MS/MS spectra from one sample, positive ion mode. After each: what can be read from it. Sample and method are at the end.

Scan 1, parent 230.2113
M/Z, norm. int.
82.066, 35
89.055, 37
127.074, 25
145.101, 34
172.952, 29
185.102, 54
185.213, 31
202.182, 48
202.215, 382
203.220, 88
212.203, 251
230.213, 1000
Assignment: The ion is C13H28NO2+. This scan alone may not settle the call. Retention time: 309 s.

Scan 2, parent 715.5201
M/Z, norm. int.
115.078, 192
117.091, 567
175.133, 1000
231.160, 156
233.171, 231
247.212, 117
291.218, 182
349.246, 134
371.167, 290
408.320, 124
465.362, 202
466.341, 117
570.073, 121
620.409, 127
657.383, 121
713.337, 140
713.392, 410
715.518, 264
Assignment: The ion is C36H75O13+. This scan alone may not settle the call. Retention time: 332 s.

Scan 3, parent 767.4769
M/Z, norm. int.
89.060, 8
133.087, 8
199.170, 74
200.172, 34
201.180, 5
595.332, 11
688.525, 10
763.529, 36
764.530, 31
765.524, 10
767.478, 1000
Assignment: [M+Na]+ of C36H72O15; best candidate, uncertain: CCCCCCCCCC(=O)OCCOCCOCCOCCOCCOCCOCCOCCOCCOCCOCCOCCOCCO. Retention time: 337 s.

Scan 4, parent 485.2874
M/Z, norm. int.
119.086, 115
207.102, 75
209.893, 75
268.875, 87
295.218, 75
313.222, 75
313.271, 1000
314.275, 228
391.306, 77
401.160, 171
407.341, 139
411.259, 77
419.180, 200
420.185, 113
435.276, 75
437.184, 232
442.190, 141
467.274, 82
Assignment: Fragment formulas: 467.274 C22H44O8P+, 313.271 C19H37O3+, 119.086 C9H11+. Likely the lipid LPG 16:0 (C22H45O9P, [M+H]+). Retention time: 332 s.

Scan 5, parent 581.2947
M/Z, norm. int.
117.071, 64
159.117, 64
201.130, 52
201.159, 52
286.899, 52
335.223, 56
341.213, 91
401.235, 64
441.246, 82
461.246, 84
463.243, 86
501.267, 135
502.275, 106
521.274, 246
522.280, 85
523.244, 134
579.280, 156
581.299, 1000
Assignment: Precursor loses C2H4O2 to 521.274. Fragments with one fitting formula: 159.117 C12H15+. Retention time: 329 s.

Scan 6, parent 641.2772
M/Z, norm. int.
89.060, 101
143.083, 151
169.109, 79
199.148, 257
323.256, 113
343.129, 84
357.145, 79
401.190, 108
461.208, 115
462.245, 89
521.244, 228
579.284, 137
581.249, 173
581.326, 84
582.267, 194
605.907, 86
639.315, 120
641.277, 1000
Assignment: Tentative composition C29H46NaO14+. This scan alone may not settle the call. Retention time: 315 s.

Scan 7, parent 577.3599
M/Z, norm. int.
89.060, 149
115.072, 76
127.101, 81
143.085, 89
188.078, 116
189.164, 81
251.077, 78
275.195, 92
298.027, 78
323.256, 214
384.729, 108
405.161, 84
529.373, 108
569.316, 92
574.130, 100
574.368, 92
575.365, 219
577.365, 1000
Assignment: Tentative composition C35H49N2O5+. This scan alone may not settle the call. Retention time: 318 s.

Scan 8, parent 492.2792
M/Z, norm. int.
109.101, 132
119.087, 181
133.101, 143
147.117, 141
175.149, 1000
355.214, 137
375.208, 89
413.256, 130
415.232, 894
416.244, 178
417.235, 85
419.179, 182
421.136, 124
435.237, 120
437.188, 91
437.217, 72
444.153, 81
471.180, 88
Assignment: Likely formula C23H38O10 ([M+NH4]+, ion C23H42NO10+). This scan alone may not settle the call. Retention time: 326 s.

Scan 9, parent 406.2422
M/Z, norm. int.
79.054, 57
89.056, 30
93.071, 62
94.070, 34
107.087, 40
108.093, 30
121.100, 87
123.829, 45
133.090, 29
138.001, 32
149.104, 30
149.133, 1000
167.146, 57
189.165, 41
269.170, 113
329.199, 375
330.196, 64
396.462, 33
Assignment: Tentative composition C19H36NO8+. This scan alone may not settle the call. Retention time: 313 s.

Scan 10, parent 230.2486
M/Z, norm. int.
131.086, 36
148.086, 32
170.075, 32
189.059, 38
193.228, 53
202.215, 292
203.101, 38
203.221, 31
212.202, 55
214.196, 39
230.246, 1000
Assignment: Likely formula C14H31NO ([M+H]+, ion C14H32NO+). Retention time: 313 s.

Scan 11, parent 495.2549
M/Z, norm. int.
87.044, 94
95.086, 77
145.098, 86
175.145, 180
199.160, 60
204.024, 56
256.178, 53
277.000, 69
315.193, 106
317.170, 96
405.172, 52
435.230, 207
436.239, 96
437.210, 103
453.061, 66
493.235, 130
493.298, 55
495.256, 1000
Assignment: Precursor loses C6H12O6 to 315.193. Tentative composition C24H40NaO9+. This scan alone may not settle the call. Retention time: 322 s.

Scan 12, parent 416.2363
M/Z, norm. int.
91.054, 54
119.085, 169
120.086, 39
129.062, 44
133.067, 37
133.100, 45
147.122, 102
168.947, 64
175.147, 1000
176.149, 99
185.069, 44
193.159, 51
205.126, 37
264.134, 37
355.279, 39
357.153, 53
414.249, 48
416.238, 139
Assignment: Tentative composition C23H34N3O2S+. This scan alone may not settle the call. Retention time: 326 s.
Structure candidates for C23H33N3O2S [M+H]+, most likely first: Cc1cc(C(C)(C)C)cc(C)c1CN1CCN(c2ccc(S(N)(=O)=O)cc2)CC1, p=10% | none of these, p=90%

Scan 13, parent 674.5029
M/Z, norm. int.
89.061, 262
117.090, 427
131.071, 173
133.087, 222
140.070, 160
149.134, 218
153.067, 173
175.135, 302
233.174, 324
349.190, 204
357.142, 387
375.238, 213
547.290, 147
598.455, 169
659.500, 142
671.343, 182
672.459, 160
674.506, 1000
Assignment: Tentative composition C33H72NO12+. This scan alone may not settle the call. Retention time: 317 s.

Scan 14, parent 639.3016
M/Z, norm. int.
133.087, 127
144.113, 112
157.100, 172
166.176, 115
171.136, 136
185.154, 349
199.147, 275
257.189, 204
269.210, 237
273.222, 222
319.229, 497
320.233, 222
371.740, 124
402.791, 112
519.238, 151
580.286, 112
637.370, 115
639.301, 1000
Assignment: Tentative composition C30H48NaO13+. This scan alone may not settle the call. Retention time: 318 s.

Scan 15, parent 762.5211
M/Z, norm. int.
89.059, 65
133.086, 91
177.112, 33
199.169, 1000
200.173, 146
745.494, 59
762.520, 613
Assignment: Likely CCCCCCCCCC(=O)OCCOCCOCCOCCOCCOCCOCCOCCOCCOCCOCCOCCOCCO (C36H72O15, [M+NH4]+). Class: Fatty Acyls. Retention time: 338 s.
Structure candidates for C36H72O15 [M+NH4]+, most likely first: CCCCCCCCCC(=O)OCCOCCOCCOCCOCCOCCOCCOCCOCCOCCOCCOCCOCCO, p=73% | none of these, p=27%

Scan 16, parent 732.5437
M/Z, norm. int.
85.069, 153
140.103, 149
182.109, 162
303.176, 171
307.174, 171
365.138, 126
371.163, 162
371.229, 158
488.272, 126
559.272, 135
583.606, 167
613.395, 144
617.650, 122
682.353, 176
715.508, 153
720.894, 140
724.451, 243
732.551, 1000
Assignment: Tentative composition C36H78NO13+. This scan alone may not settle the call. Some main peaks are unassigned, so the spectrum may be mixed. Retention time: 331 s.

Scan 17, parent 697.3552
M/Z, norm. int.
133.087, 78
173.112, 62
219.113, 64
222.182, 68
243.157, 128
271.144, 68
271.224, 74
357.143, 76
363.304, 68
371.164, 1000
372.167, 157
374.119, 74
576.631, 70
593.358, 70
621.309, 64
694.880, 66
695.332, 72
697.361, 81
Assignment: Unassigned. Retention time: 331 s.

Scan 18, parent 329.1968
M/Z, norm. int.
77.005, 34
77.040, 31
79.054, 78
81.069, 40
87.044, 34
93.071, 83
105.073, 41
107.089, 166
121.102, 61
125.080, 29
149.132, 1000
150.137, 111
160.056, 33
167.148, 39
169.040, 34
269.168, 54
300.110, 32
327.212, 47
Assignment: Precursor loses C6H12O6 to 149.132. Likely formula C17H28O6 ([M+H]+, ion C17H29O6+). This scan alone may not settle the call. Retention time: 314 s.

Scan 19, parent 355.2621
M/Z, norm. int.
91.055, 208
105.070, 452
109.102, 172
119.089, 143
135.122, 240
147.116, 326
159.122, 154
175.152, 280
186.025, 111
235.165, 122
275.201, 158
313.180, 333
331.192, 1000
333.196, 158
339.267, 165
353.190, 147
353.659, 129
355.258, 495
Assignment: The ion is C24H35O2+. This scan alone may not settle the call. Some main peaks are unassigned, so the spectrum may be mixed. Retention time: 324 s.

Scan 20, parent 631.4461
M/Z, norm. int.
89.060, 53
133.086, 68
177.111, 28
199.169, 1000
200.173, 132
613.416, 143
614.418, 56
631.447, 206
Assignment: Fragments with one fitting formula: 89.060 C4H9O2+. Retention time: 338 s.

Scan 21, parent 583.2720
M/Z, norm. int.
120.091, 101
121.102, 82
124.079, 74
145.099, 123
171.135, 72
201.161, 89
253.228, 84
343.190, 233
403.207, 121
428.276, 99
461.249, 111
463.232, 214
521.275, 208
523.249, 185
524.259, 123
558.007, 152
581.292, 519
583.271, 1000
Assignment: Precursor loses C2H4O2 to 523.249, C6H12O6 to 403.207. Tentative composition C27H44NaO12+. Retention time: 327 s.

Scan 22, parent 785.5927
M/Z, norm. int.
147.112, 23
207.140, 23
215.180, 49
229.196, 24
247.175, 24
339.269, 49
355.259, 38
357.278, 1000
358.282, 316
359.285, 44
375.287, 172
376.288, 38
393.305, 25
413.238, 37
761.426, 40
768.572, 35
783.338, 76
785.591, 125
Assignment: The ion is C48H81O8+. This scan alone may not settle the call. Retention time: 322 s.

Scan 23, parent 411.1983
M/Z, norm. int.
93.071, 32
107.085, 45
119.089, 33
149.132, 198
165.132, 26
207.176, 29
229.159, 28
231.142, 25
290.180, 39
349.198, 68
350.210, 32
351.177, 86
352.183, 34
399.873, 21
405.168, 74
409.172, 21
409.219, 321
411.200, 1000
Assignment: Precursor loses C2H4O2 to 351.177. The ion is C19H32NaO8+. This scan alone may not settle the call. Retention time: 312 s.

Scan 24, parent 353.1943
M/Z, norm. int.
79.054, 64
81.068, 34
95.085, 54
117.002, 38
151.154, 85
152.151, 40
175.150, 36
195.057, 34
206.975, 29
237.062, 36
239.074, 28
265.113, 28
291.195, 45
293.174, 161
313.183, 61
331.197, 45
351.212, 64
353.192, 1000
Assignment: Precursor loses C2H4O2 to 293.174. Tentative composition C17H30NaO6+. This scan alone may not settle the call. Retention time: 332 s.

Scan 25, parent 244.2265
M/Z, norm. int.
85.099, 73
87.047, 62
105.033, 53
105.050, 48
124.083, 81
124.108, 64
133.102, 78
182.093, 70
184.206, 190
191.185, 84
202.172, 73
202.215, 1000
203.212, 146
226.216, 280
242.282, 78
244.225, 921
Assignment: Precursor loses H2O to 226.216, C2H2O to 202.215, C2H4O2 to 184.206. Formula candidates: C14H30NO2+ (47% of fragment height). Top candidate: [M+H]+ of C14H29NO2. Under C14H30NO2+: assigned ions: 226.216 C14H28NO+, 202.215 C12H28NO+. Retention time: 316 s.

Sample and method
Organism or sample type: Homo sapiens
Mass spectrometer: maXis impact HD
Preparation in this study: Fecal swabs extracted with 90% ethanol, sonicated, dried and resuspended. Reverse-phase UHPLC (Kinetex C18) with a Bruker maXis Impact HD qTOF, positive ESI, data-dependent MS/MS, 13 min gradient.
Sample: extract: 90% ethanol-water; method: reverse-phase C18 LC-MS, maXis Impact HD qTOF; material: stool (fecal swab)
Dataset: American Gut Phase 1 - Metabolomics
Tags: human, stool, fecal, metabolome
Repository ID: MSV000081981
